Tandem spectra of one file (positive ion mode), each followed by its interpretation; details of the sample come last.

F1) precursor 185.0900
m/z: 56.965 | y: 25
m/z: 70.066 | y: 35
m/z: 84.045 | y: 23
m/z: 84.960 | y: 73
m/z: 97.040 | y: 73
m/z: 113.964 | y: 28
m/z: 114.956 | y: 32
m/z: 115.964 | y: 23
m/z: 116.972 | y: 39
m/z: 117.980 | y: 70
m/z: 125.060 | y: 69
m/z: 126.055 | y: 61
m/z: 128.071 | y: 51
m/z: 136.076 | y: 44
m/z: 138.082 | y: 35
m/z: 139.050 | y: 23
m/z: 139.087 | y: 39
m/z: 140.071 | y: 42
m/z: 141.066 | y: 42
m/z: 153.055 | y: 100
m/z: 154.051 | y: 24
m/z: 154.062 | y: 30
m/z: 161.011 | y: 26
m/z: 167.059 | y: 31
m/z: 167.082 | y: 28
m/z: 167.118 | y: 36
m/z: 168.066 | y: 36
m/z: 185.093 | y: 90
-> Low-mass fragments fit 141.066 C6H9N2O2+, 139.050 C6H7N2O2+, 70.066 C4H8N+. Often a marker: 70.066 (proline immonium); isomers are possible. Retention time: 0.4 min.

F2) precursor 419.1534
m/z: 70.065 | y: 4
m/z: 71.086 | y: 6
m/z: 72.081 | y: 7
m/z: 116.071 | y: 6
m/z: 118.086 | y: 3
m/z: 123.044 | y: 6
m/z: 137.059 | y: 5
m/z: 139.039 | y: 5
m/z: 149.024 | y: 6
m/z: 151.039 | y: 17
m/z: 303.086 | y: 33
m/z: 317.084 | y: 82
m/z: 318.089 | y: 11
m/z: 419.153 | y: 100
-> Best ion formula, uncertain: C16H28NaO11+. A better scan would help confirm this. Retention time: 1.6 min.
Peaks: 419.153 C16H28NaO11+ precursor; 317.084 C11H18NaO9+ (loss of C5H10O2); 151.039 C8H7O3+; 149.024 C8H5O3+; 139.039 C7H7O3+; 137.059 C8H9O2+; 123.044 C7H7O2+; 71.086 C5H11+

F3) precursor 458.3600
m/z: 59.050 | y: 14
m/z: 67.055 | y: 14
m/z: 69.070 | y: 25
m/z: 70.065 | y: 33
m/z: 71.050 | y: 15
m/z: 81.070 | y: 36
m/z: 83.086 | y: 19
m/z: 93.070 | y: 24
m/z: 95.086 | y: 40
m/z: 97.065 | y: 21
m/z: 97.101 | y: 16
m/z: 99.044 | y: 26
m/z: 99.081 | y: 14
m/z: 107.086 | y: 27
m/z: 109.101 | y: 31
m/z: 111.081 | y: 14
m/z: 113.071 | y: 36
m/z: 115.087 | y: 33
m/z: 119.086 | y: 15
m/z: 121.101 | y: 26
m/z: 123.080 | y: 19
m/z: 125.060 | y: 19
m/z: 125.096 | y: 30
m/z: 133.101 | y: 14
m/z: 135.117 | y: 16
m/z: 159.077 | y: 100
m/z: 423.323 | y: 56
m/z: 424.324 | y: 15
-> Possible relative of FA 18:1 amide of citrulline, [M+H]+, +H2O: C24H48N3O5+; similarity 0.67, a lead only. Formula candidates: C24H48N3O5+, score 0.08. Mass differences fit H2O + NH3 to 423.323. Low-mass fragments fit 135.117 C10H15+, 133.101 C10H13+, 121.101 C9H13+, 119.086 C9H11+, 115.087 C5H11N2O+, 113.071 C5H9N2O+, 109.101 C8H13+, 107.086 C8H11+, 97.101 C7H13+, 95.086 C7H11+, 93.070 C7H9+, 83.086 C6H11+, 81.070 C6H9+, 71.050 C4H7O+, 70.065 C4H8N+, 69.070 C5H9+, 67.055 C5H7+, 59.050 C3H7O+. Often a marker: 70.065 (proline immonium); isomers are possible. Retention time: 3.8 min.

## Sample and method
Organism: Homo sapiens
Acquired on: Q Exactive
Sample: extract: ethanol-water (9:1); time: day 5; method: C18 reverse phase, positive ESI, Q Exactive; material: arm skin swab
Tags: SEED, untargeted metabolomics, fecal
